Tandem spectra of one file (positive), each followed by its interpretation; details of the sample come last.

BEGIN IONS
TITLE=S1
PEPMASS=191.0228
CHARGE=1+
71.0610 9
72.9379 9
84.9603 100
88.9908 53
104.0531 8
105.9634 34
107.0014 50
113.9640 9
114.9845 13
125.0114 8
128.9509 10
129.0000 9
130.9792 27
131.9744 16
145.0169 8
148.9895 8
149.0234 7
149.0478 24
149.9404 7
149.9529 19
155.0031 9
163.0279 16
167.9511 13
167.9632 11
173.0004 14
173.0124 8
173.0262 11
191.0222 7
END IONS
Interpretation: Reads as calcium adduct ion (CaC6H10NO2Na+). (p = 0.73). Elutes at 271 s.

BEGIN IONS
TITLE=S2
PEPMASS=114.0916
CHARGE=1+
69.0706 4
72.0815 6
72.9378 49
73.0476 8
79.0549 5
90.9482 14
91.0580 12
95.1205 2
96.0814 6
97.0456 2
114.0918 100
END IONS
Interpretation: C6H12NO+; most likely C6H11NO as [M+H]+. No structure assigned. Elutes at 271 s.

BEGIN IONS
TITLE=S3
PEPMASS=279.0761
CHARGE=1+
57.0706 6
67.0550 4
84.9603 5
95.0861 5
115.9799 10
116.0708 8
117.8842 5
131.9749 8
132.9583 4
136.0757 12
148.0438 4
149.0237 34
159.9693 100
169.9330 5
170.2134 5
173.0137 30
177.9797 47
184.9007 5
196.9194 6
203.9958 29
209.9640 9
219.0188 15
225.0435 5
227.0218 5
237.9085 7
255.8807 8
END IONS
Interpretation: Tentative composition C16H11N2O3+. The call may need more than this one scan. Much of the strong signal is not assigned to this ion. Elutes at 272 s.

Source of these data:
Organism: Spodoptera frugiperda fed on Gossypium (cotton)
Instrument: Q Exactive
Preparation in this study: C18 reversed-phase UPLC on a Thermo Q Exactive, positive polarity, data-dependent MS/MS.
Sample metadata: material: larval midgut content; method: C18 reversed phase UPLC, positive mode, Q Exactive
Title: Massive Cotton pos gutcontent faeces
